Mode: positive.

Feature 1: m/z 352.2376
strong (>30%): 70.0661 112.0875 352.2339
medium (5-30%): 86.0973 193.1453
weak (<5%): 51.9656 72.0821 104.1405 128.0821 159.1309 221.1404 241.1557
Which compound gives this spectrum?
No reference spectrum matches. No confident formula. Low-mass fragments fit 86.0973 C5H12N+, 70.0661 C4H8N+. Commonly read as 70.0661 (proline immonium), though other structures fit. Elutes at 927 s.

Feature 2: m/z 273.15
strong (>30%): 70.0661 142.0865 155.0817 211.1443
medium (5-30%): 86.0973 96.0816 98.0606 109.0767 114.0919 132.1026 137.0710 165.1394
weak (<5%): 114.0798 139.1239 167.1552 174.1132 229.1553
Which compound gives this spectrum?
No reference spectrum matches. No confident formula. Low-mass fragments fit 96.0816 C6H10N+, 86.0973 C5H12N+, 70.0661 C4H8N+. Commonly read as 70.0661 (proline immonium), though other structures fit. Elutes at 924 s.

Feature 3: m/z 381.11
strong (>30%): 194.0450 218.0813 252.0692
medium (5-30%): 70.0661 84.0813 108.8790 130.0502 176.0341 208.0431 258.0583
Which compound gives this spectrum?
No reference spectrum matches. No confident formula. Low-mass fragments fit 84.0813 C5H10N+, 70.0661 C4H8N+. Elutes at 920 s.

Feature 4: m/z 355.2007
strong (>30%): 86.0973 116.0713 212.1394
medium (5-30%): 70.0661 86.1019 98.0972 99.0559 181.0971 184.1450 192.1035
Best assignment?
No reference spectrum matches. No confident formula. Low-mass fragments fit 116.0713 C5H10NO2+, 98.0972 C6H12N+, 86.0973 C5H12N+, 70.0661 C4H8N+. Commonly read as 86.0973 (leucine or isoleucine immonium), though other structures fit. Elutes at 924 s.

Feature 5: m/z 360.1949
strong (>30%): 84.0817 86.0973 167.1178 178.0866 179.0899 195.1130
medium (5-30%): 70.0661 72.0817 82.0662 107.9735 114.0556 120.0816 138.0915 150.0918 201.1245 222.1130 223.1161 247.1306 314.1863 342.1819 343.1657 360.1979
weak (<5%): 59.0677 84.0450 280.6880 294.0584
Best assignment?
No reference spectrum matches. No confident formula. Low-mass fragments fit 120.0816 C8H10N+, 86.0973 C5H12N+, 84.0817 C5H10N+, 82.0662 C5H8N+, 72.0817 C4H10N+, 70.0661 C4H8N+. Commonly read as 86.0973 (leucine or isoleucine immonium), 84.0817 (lysine or pipecolate immonium), 70.0661 (proline immonium), though other structures fit. Elutes at 921 s.

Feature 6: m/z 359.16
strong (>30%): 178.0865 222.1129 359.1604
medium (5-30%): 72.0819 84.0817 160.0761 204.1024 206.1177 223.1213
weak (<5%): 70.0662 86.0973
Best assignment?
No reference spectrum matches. No confident formula. Low-mass fragments fit 84.0817 C5H10N+, 72.0819 C4H10N+. Elutes at 919 s.

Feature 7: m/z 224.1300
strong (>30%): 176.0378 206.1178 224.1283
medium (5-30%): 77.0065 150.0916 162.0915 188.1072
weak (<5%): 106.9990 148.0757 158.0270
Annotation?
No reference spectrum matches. No confident formula. Elutes at 936 s.

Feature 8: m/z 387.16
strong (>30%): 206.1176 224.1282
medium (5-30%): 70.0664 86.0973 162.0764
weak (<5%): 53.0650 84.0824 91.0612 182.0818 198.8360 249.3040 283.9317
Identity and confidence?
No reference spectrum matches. No confident formula. Low-mass fragments fit 86.0973 C5H12N+, 70.0664 C4H8N+. Commonly read as 86.0973 (leucine or isoleucine immonium), though other structures fit. Elutes at 921 s.

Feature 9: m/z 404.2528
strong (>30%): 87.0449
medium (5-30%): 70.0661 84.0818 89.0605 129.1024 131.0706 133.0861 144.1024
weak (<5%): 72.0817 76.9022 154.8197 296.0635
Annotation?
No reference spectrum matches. No confident formula. Low-mass fragments fit 89.0605 C4H9O2+, 87.0449 C4H7O2+, 84.0818 C5H10N+, 70.0661 C4H8N+. Elutes at 935 s.

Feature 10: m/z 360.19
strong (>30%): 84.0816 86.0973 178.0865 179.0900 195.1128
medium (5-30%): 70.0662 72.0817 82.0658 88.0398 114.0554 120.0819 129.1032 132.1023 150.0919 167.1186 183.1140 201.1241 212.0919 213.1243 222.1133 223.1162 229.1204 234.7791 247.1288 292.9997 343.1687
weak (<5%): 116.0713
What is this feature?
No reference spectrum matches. No confident formula. Low-mass fragments fit 88.0398 C3H6NO2+, 86.0973 C5H12N+, 84.0816 C5H10N+, 82.0658 C5H8N+, 72.0817 C4H10N+, 70.0662 C4H8N+. Commonly read as 86.0973 (leucine or isoleucine immonium), 84.0816 (lysine or pipecolate immonium), though other structures fit. Elutes at 922 s.

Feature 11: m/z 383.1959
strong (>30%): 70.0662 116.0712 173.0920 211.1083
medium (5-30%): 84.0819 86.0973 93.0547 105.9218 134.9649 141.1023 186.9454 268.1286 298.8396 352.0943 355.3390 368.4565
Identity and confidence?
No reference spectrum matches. No confident formula. Low-mass fragments fit 116.0712 C5H10NO2+, 93.0547 C3H9O3+, 86.0973 C5H12N+, 84.0819 C5H10N+, 70.0662 C4H8N+. Commonly read as 86.0973 (leucine or isoleucine immonium), 70.0662 (proline immonium), though other structures fit. Elutes at 924 s.

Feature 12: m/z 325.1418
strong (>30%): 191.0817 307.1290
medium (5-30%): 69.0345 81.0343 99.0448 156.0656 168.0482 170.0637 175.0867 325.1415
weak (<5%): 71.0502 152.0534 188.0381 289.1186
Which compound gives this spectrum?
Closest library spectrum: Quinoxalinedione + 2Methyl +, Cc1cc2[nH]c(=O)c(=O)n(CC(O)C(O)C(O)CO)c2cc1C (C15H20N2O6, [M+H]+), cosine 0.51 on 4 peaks; too weak to name it. No confident formula. Elutes at 938 s.

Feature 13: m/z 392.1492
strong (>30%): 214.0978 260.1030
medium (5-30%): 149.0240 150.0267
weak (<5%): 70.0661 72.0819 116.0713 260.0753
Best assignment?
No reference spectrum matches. No confident formula. Elutes at 932 s.

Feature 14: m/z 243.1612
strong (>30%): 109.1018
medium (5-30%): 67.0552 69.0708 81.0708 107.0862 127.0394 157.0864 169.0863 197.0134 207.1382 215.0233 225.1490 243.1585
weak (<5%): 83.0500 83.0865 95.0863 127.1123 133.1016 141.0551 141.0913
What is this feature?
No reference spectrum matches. No confident formula. Low-mass fragments fit 81.0708 C6H9+, 69.0708 C5H9+, 67.0552 C5H7+. Elutes at 939 s.

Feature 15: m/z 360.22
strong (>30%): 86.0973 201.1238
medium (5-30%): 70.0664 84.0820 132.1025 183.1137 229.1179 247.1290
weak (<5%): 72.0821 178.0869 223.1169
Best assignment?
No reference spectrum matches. No confident formula. Low-mass fragments fit 86.0973 C5H12N+, 84.0820 C5H10N+, 70.0664 C4H8N+. Commonly read as 86.0973 (leucine or isoleucine immonium), though other structures fit. Elutes at 928 s.

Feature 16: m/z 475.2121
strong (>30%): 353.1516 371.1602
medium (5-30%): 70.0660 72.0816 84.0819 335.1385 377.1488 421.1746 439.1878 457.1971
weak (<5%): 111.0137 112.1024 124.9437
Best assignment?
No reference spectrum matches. No confident formula. Low-mass fragments fit 84.0819 C5H10N+, 72.0816 C4H10N+, 70.0660 C4H8N+. Elutes at 919 s.

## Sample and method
Source: Streptomyces coelicolor
Instrument: Diones UltiMate 3000
Study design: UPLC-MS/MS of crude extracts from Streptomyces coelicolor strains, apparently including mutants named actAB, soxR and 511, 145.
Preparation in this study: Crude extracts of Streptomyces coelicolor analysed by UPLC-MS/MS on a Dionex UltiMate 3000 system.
Title: Streptomyces data August 2019
